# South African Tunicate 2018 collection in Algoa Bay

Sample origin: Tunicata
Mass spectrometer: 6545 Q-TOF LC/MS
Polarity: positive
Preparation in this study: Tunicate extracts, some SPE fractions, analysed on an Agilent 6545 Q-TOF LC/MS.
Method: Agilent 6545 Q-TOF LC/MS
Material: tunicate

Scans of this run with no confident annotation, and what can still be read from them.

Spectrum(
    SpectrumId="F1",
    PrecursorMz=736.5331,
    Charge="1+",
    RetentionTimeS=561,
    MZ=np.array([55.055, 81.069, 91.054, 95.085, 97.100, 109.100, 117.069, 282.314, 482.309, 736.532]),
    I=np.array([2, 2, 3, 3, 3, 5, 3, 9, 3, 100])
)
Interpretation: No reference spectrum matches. Formula: undetermined. Fragments with one fitting formula: 117.069 C9H9+, 109.100 C8H13+, 97.100 C7H13+, 95.085 C7H11+, 91.054 C7H7+, 81.069 C6H9+, 55.055 C4H7+.

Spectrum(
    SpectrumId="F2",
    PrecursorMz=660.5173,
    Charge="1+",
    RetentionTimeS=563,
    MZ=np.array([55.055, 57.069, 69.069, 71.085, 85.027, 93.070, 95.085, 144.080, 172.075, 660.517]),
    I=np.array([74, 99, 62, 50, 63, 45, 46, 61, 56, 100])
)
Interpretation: C38H71NNaO6+; most likely C38H71NO6 as [M+Na]+. No structure assigned. Another ion of the same compound would help confirm this. (p = 0.74).
Annotated peaks: 55.055 C4H7+ | 57.069 C4H9+ | 69.069 C5H9+ | 71.085 C5H11+ | 85.027 C4H5O2+ | 93.070 C7H9+ | 95.085 C7H11+ | 144.080 C10H10N+ | 172.075 C11H10NO+ | 660.517 C38H71NNaO6+ precursor

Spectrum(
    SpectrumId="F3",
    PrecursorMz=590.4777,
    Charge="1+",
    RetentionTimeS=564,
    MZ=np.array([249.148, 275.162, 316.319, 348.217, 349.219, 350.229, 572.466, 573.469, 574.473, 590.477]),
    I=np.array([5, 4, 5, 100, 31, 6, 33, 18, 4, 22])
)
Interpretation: Best ion formula, uncertain: C36H64NO5+. (p = 0.61).
Annotated peaks: 249.148 C15H21O3+ | 316.319 C19H42NO2+ | 348.217 C20H30NO4+ | 572.466 C36H62NO4+ | 590.477 C36H64NO5+ precursor

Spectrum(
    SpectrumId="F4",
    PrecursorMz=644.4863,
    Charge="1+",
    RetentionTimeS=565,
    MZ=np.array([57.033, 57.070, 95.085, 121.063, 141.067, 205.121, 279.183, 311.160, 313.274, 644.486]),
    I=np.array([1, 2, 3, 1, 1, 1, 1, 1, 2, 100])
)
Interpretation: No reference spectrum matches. Formula: undetermined. Fragments with one fitting formula: 95.085 C7H11+, 57.070 C4H9+, 57.033 C3H5O+.

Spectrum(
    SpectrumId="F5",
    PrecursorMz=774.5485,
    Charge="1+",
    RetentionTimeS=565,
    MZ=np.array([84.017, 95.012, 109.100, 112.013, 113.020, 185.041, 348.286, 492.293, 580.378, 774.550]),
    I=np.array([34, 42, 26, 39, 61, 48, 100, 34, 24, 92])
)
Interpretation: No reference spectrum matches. Formula: undetermined. Fragments with one fitting formula: 109.100 C8H13+, 95.012 C5H3O2+.

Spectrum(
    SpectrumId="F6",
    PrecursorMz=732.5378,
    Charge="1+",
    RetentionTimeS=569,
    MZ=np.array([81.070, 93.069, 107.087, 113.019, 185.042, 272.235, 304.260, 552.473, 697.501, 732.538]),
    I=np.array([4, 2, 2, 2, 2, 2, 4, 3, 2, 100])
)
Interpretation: Best ion formula, uncertain: C43H74NO8+.
Annotated peaks: 81.070 C6H9+ | 93.069 C7H9+ | 697.501 C43H69O7+ | 732.538 C43H74NO8+ precursor

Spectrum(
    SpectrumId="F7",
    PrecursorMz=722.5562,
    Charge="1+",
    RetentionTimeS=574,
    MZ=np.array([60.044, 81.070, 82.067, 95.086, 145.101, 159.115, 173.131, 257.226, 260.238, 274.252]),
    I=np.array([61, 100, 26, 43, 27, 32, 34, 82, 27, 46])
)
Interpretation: Best ion formula, uncertain: C42H76NO8+. (p = 0.68).
Annotated peaks: 60.044 C2H6NO+ | 81.070 C6H9+ | 95.086 C7H11+ | 145.101 C11H13+ | 159.115 C12H15+ | 173.131 C13H17+ | 257.226 C19H29+ | 260.238 C18H30N+ | 274.252 C19H32N+

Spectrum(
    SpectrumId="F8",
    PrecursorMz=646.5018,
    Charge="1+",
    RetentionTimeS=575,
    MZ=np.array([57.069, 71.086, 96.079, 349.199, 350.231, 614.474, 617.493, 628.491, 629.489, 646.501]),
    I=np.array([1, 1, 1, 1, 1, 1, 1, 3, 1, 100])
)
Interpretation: Best ion formula, uncertain: C37H69NNaO6+. Another ion of the same compound would help confirm this. (p = 0.80).
Annotated peaks: 57.069 C4H9+ | 71.086 C5H11+ | 96.079 C6H10N+ | 350.231 C20H32NO4+ | 614.474 C36H65NNaO5+ | 628.491 C37H67NNaO5+ | 646.501 C37H69NNaO6+ precursor

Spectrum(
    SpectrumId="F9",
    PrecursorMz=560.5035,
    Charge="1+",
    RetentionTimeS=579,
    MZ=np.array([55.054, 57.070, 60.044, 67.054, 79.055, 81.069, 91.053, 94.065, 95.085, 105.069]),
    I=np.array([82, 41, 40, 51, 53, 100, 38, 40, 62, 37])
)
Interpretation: Best ion formula, uncertain: C36H66NO3+. A better scan would help confirm this. (p = 0.81).
Annotated peaks: 55.054 C4H7+ | 57.070 C4H9+ | 60.044 C2H6NO+ | 67.054 C5H7+ | 79.055 C6H7+ | 81.069 C6H9+ | 91.053 C7H7+ | 94.065 C6H8N+ | 95.085 C7H11+ | 105.069 C8H9+

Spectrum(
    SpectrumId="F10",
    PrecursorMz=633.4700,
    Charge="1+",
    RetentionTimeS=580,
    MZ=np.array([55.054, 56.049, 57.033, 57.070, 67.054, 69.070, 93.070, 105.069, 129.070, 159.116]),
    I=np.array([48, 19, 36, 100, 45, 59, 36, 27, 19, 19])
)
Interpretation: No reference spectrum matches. Formula: undetermined. Fragments with one fitting formula: 159.116 C12H15+, 105.069 C8H9+, 93.070 C7H9+, 69.070 C5H9+, 67.054 C5H7+, 57.070 C4H9+, 57.033 C3H5O+, 56.049 C3H6N+, 55.054 C4H7+.

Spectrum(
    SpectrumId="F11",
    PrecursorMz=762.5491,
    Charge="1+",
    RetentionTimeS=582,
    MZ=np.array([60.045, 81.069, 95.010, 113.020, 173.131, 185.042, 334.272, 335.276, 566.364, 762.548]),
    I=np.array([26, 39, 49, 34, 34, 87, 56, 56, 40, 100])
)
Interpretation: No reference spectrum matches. Formula: undetermined. Fragments with one fitting formula: 81.069 C6H9+.

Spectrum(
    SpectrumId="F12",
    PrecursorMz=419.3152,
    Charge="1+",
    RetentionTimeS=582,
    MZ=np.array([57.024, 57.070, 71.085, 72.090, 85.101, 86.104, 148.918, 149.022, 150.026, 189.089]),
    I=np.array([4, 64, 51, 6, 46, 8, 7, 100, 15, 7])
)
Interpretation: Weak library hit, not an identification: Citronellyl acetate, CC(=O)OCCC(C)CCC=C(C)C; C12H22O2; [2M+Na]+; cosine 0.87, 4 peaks. Ranked ion formulas (unconfirmed): C26H43O4+ 0.84. The first would be C26H42O4 as [M+H]+. If C26H43O4+: assigned ions: 189.089 C12H13O2+, 149.022 C8H5O3+, 85.101 C6H13+, 71.085 C5H11+, 57.070 C4H9+.

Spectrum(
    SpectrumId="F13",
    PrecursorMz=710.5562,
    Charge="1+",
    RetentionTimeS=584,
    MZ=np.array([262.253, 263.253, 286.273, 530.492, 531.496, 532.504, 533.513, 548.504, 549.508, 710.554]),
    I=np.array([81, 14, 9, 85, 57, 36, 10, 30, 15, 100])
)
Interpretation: Tentatively the lipid HexCer 35:3;O2 (C41H75NO8, [M+H]+). (p = 0.60).
Annotated peaks: 262.253 C18H32N+ | 286.273 C17H36NO2+ | 530.492 C35H64NO2+ | 531.496 C32H67O5+ | 532.504 C35H66NO2+ | 548.504 C35H66NO3+ | 710.554 C41H76NO8+ precursor

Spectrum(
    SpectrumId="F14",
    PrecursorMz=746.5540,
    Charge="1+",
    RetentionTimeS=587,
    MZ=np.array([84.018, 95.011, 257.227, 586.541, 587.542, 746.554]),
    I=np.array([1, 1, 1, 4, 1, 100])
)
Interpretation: Likely the lipid HexCer 36:3;O2 (C42H77NO8, [M+Na]+). A better scan would help confirm this. (p = 0.85).
Annotated peaks: 95.011 C3H4NaO2+ | 586.541 C35H72NO5+ | 746.554 C42H77NNaO8+ precursor

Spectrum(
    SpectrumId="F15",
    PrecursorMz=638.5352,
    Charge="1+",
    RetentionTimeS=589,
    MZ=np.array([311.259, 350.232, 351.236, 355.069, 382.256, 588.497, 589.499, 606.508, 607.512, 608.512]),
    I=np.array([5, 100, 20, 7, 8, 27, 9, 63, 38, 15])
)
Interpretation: Best ion formula, uncertain: C38H72NO6+. (p = 0.51).
Annotated peaks: 350.232 C20H32NO4+ | 382.256 C21H36NO5+ | 588.497 C37H66NO4+ | 606.508 C37H68NO5+ | 607.512 C37H69NO5+•

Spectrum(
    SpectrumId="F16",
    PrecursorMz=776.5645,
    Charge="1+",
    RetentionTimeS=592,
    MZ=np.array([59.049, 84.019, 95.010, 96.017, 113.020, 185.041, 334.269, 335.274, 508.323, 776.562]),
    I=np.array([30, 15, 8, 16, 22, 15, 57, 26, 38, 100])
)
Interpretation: Likely the lipid HexCer 37:3;O3 (C43H79NO9, [M+Na]+). A better scan would help confirm this. (p = 0.71).
Annotated peaks: 59.049 C3H7O+ | 95.010 C3H4NaO2+ | 113.020 C3H6NaO3+ | 185.041 C6H10NaO5+ | 334.269 C19H37NNaO2+ | 776.562 C43H79NNaO9+ precursor

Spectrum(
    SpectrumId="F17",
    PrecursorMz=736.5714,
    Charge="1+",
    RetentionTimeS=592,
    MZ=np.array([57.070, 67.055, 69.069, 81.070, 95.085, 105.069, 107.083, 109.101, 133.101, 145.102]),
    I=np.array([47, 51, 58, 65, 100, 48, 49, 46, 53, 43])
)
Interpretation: Tentatively the lipid HexCer 37:3;O3 (C43H79NO9, [M+H-H2O]+). A better scan would help confirm this. (p = 0.58).
Annotated peaks: 57.070 C4H9+ | 67.055 C5H7+ | 69.069 C5H9+ | 81.070 C6H9+ | 95.085 C7H11+ | 105.069 C8H9+ | 109.101 C8H13+ | 133.101 C10H13+ | 145.102 C11H13+

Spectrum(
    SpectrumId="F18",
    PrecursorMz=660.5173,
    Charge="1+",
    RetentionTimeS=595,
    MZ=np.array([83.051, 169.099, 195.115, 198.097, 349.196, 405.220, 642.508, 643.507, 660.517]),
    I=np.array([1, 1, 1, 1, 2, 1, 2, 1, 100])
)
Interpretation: Best ion formula, uncertain: C38H71NNaO6+. Another ion of the same compound would help confirm this.

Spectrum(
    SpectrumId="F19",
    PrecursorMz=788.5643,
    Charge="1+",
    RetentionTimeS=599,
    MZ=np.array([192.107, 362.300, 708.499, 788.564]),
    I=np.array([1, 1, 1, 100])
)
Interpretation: Best ion formula, uncertain: C44H79NNaO9+. (p = 0.57).
Annotated peaks: 362.300 C21H41NNaO2+ | 788.564 C44H79NNaO9+ precursor

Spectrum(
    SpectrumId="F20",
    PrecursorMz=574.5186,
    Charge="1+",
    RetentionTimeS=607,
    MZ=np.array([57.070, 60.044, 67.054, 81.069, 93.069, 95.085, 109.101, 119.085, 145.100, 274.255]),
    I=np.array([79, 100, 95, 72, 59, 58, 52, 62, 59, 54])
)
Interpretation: Ion formula C37H68NO3+; adduct and structure open. A better scan would help confirm this. (p = 0.94).
Annotated peaks: 57.070 C4H9+ | 60.044 C2H6NO+ | 67.054 C5H7+ | 93.069 C7H9+ | 95.085 C7H11+ | 109.101 C8H13+ | 119.085 C9H11+ | 145.100 C11H13+

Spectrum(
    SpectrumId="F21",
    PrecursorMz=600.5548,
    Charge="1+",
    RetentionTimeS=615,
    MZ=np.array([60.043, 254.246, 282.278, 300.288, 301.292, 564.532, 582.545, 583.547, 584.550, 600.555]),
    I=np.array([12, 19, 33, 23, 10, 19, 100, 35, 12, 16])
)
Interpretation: Best ion formula, uncertain: C36H74NO5+. Class: Sphingolipids. (p = 0.87).
Annotated peaks: 60.043 C2H6NO+ | 254.246 C16H32NO+ | 282.278 C18H36NO+ | 300.288 C18H38NO2+ | 564.532 C36H70NO3+ | 582.545 C36H72NO4+ | 600.555 C36H74NO5+ precursor

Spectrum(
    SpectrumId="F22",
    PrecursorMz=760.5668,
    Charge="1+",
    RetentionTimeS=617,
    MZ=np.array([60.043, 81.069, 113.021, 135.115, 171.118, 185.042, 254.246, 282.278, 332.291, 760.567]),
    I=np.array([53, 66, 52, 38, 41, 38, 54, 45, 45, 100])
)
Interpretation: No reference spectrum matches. Formula: undetermined. Fragments with one fitting formula: 81.069 C6H9+, 60.043 C2H6NO+.

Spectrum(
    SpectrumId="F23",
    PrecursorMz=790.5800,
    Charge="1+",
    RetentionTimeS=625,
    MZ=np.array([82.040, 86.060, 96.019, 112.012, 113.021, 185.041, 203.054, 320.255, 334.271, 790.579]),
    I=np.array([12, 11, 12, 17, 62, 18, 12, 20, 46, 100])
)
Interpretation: Tentatively the lipid HexCer 38:3;O3 (C44H81NO9, [M+Na]+). A better scan would help confirm this. (p = 0.70).
Annotated peaks: 86.060 C4H8NO+ | 113.021 C3H6NaO3+ | 185.041 C6H10NaO5+ | 203.054 C8H11O6+ | 320.255 C18H35NNaO2+ | 790.579 C44H81NNaO9+ precursor

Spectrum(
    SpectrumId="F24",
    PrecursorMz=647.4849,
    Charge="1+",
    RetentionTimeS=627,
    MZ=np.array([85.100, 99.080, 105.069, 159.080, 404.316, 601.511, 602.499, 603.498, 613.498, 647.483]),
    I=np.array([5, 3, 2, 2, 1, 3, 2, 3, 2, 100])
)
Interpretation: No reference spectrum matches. Formula: undetermined. Fragments with one fitting formula: 105.069 C8H9+, 85.100 C6H13+.

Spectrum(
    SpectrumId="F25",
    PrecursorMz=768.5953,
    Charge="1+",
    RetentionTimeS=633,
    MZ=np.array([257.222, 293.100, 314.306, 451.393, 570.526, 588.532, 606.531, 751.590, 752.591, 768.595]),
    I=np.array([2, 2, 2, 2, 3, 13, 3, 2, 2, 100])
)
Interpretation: Tentatively the lipid HexCer 38:3;O3 (C44H81NO9, [M+H]+). (p = 0.58).
Annotated peaks: 293.100 C15H17O6+ | 588.532 C38H70NO3+ | 606.531 C34H72NO7+ | 751.590 C44H81NO8+• | 768.595 C44H82NO9+ precursor

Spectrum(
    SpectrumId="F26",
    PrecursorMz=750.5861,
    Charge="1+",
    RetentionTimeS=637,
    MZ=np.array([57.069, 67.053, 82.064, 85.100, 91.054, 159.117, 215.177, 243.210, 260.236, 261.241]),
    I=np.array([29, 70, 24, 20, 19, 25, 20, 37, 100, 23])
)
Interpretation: C44H80NO8+; most likely C44H79NO8 as [M+H]+. No structure assigned. Class: Sphingolipids. A better scan would help confirm this. (p = 0.91).
Annotated peaks: 57.069 C4H9+ | 67.053 C5H7+ | 82.064 C5H8N+ | 85.100 C6H13+ | 91.054 C7H7+ | 159.117 C12H15+ | 243.210 C18H27+ | 260.236 C18H30N+

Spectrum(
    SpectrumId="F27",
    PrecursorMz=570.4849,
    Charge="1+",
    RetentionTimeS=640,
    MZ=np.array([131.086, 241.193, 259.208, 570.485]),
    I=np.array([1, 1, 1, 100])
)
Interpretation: Best ion formula, uncertain: C35H65NNaO3+. Another ion of the same compound would help confirm this.

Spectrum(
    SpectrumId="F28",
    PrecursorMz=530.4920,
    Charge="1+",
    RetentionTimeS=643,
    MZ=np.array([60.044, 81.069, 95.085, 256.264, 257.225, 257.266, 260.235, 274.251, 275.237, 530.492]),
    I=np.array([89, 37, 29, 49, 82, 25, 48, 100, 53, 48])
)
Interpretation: Best ion formula, uncertain: C35H64NO2+. A better scan would help confirm this. (p = 0.88).
Annotated peaks: 60.044 C2H6NO+ | 81.069 C6H9+ | 95.085 C7H11+ | 256.264 C16H34NO+ | 257.225 C19H29+ | 274.251 C19H32N+ | 530.492 C35H64NO2+ precursor

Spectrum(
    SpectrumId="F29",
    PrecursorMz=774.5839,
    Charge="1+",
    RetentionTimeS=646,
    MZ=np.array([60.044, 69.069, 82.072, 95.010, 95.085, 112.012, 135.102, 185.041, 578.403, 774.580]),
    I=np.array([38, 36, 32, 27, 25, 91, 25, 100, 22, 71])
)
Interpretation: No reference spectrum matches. Formula: undetermined. Fragments with one fitting formula: 135.102 C6H15O3+, 95.085 C7H11+, 69.069 C5H9+, 60.044 C2H6NO+.

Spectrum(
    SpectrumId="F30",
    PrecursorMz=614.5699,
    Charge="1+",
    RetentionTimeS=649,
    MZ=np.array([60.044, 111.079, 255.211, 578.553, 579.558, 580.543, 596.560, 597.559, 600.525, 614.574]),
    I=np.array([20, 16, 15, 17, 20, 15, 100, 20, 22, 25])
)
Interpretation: Likely the lipid Cer 37:0;O4 (C37H75NO5, [M+H]+). (p = 0.75).
Annotated peaks: 60.044 C2H6NO+ | 255.211 C19H27+ | 596.560 C37H74NO4+ | 614.574 C37H76NO5+ precursor

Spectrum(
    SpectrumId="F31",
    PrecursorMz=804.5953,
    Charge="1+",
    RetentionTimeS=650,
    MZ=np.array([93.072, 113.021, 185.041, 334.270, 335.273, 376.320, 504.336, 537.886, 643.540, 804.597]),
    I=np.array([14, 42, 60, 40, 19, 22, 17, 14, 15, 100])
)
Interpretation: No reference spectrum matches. Formula: undetermined.

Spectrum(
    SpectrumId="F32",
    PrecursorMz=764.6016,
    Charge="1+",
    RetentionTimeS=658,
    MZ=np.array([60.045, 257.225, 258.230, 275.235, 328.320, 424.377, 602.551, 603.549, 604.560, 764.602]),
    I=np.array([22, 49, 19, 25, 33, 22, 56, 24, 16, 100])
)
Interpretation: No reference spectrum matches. Formula: undetermined. Fragments with one fitting formula: 60.045 C2H6NO+.

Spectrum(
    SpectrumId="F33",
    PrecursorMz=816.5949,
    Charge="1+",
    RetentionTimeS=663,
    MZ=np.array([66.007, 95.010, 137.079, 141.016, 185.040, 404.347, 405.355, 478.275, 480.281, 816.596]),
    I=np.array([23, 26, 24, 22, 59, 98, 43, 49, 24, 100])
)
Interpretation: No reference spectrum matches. Formula: undetermined.

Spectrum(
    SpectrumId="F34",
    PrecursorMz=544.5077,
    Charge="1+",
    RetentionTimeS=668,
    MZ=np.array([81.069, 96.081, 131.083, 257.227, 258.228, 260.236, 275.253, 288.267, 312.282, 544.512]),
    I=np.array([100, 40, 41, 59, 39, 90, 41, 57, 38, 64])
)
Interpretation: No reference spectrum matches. Formula: undetermined. Fragments with one fitting formula: 96.081 C6H10N+, 81.069 C6H9+.
